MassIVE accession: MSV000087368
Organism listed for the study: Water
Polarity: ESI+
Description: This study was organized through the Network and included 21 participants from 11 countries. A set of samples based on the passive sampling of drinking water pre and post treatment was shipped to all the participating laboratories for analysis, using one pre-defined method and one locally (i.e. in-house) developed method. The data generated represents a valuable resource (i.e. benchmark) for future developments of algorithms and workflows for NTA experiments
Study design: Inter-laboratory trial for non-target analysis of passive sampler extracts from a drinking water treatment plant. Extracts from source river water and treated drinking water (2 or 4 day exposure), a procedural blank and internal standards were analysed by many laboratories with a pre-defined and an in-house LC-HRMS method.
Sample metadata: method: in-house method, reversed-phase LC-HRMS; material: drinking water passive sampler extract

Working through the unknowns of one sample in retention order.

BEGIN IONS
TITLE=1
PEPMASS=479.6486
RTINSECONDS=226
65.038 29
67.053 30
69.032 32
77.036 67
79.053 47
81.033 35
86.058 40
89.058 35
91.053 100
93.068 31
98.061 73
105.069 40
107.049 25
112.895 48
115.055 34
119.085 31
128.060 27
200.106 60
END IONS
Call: Small ions: 115.055 C9H7+, 107.049 C7H7O+. Formula: undetermined. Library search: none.

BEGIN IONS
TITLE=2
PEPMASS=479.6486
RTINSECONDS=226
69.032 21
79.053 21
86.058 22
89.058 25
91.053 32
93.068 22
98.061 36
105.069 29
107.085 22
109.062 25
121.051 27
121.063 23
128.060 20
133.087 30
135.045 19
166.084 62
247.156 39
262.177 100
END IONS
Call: Formula: undetermined. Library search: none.

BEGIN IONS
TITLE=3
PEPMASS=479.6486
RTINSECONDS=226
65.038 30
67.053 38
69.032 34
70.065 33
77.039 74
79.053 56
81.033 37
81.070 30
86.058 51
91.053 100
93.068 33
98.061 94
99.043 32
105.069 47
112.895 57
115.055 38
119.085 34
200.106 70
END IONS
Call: Small ions: 115.055 C9H7+, 81.070 C6H9+, 70.065 C4H8N+. Formula: undetermined. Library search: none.

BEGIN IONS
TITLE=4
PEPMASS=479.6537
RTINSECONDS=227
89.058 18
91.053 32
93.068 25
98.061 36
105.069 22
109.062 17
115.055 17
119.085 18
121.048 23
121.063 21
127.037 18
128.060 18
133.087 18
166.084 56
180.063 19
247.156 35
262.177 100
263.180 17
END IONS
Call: Small ions: 115.055 C9H7+. Formula: undetermined. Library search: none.

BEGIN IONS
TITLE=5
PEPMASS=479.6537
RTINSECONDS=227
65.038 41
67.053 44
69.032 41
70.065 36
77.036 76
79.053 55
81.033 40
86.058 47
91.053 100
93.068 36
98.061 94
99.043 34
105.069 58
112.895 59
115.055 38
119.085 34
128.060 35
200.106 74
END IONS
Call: Small ions: 115.055 C9H7+, 70.065 C4H8N+. Formula: undetermined. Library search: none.

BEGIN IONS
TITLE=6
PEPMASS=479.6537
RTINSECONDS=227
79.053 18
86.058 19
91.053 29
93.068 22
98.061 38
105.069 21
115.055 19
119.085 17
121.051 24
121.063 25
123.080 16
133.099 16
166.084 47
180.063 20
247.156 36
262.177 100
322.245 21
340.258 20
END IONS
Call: Small ions: 123.080 C8H11O+, 115.055 C9H7+. Formula: undetermined. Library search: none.

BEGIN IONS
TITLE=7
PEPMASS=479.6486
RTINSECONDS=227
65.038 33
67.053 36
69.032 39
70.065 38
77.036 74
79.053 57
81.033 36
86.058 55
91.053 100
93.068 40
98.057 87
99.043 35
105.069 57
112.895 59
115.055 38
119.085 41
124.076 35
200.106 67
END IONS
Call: Small ions: 124.076 C7H10NO+, 115.055 C9H7+, 70.065 C4H8N+. Formula: undetermined. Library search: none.

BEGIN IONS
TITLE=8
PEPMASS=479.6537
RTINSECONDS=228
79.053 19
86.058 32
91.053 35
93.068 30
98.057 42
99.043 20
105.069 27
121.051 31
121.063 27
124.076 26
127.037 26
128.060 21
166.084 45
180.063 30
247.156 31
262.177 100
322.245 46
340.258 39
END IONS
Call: Small ions: 124.076 C7H10NO+. Formula: undetermined. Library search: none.

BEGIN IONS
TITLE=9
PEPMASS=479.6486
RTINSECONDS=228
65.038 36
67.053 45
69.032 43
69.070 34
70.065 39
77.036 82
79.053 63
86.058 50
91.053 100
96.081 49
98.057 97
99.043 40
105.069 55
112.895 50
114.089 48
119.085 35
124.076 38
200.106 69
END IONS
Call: Small ions: 124.076 C7H10NO+, 96.081 C6H10N+, 70.065 C4H8N+, 69.070 C5H9+. Formula: undetermined. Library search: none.

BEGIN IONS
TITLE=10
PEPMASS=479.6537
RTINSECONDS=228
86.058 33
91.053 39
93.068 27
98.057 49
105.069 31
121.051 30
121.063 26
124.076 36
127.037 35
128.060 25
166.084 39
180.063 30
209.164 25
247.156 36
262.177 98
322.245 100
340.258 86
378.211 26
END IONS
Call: Small ions: 124.076 C7H10NO+. Formula: undetermined. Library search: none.

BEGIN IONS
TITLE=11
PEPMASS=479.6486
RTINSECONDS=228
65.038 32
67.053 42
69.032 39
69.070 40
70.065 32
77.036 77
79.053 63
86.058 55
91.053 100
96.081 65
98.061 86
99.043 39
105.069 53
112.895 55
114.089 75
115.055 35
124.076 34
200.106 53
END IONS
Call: Small ions: 124.076 C7H10NO+, 115.055 C9H7+, 96.081 C6H10N+, 70.065 C4H8N+, 69.070 C5H9+. Formula: undetermined. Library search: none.

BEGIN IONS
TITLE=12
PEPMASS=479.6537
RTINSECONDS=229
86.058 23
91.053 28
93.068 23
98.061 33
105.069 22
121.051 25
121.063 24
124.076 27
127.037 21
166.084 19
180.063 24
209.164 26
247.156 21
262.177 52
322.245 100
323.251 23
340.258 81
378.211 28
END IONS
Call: Small ions: 124.076 C7H10NO+. Formula: undetermined. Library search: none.

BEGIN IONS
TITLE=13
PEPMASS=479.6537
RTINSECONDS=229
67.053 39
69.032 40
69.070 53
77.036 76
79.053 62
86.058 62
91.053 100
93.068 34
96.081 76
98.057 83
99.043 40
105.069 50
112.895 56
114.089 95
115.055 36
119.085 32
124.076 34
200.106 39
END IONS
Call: Small ions: 124.076 C7H10NO+, 115.055 C9H7+, 96.081 C6H10N+, 69.070 C5H9+. Formula: undetermined. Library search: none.

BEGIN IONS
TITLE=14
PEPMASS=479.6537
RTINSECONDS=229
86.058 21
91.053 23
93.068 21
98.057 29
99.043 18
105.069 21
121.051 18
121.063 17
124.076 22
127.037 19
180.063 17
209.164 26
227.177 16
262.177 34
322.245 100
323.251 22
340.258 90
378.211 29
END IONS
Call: Small ions: 124.076 C7H10NO+. Formula: undetermined. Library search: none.

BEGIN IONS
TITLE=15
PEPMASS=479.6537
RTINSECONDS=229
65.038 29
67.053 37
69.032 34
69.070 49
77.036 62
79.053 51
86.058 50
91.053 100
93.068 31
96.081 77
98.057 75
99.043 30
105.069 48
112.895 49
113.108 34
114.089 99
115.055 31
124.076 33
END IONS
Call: Small ions: 124.076 C7H10NO+, 115.055 C9H7+, 96.081 C6H10N+, 69.070 C5H9+. Formula: undetermined. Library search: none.

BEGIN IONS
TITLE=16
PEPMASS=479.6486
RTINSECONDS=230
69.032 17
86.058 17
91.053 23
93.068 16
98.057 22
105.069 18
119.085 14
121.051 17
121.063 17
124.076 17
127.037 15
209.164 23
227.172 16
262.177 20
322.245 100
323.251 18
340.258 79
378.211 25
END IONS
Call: Small ions: 124.076 C7H10NO+. Formula: undetermined. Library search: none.

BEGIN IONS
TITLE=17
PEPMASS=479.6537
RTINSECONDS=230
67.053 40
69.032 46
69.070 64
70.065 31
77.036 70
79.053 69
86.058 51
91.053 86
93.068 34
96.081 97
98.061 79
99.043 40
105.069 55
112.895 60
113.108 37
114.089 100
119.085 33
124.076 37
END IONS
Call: Small ions: 124.076 C7H10NO+, 96.081 C6H10N+, 70.065 C4H8N+, 69.070 C5H9+. Formula: undetermined. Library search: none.

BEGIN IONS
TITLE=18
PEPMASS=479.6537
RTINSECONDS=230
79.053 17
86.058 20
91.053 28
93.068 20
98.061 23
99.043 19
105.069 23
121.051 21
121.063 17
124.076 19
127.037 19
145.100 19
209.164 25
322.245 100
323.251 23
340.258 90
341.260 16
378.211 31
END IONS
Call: Small ions: 124.076 C7H10NO+. Formula: undetermined. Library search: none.

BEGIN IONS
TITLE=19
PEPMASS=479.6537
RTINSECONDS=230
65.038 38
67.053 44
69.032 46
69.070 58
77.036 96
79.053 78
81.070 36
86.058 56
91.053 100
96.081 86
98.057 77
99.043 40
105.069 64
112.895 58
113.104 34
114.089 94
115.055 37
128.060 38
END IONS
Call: Small ions: 115.055 C9H7+, 96.081 C6H10N+, 81.070 C6H9+, 69.070 C5H9+. Formula: undetermined. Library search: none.

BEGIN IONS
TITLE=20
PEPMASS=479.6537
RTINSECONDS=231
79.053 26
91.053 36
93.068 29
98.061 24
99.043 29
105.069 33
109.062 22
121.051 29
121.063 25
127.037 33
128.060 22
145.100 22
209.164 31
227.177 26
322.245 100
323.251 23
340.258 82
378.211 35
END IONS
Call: Formula: undetermined. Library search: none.

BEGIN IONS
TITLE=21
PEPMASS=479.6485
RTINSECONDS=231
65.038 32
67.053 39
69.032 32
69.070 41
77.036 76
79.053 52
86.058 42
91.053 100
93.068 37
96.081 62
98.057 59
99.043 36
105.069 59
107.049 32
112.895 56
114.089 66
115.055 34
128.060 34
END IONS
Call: Small ions: 115.055 C9H7+, 107.049 C7H7O+, 96.081 C6H10N+, 69.070 C5H9+. Formula: undetermined. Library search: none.

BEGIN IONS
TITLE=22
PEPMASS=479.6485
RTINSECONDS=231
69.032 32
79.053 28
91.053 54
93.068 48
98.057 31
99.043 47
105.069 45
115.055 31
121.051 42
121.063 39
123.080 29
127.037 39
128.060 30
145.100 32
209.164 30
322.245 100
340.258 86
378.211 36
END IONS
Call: Small ions: 123.080 C8H11O+, 115.055 C9H7+. Formula: undetermined. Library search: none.

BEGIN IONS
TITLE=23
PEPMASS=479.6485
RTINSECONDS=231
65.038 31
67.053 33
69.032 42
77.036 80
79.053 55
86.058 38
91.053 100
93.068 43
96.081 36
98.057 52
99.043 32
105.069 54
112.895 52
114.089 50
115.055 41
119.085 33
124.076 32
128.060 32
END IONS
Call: Small ions: 124.076 C7H10NO+, 115.055 C9H7+, 96.081 C6H10N+. Formula: undetermined. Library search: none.

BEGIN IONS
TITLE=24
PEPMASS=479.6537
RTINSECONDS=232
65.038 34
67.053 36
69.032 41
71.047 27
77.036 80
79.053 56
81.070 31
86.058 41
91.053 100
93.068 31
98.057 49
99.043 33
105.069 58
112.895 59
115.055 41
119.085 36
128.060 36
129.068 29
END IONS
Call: Small ions: 115.055 C9H7+, 81.070 C6H9+. Formula: undetermined. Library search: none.

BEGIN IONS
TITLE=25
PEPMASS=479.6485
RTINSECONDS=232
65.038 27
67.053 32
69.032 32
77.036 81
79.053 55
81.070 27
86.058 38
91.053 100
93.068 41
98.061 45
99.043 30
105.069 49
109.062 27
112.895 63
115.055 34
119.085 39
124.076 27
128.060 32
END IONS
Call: Small ions: 124.076 C7H10NO+, 115.055 C9H7+, 81.070 C6H9+. Formula: undetermined. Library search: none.
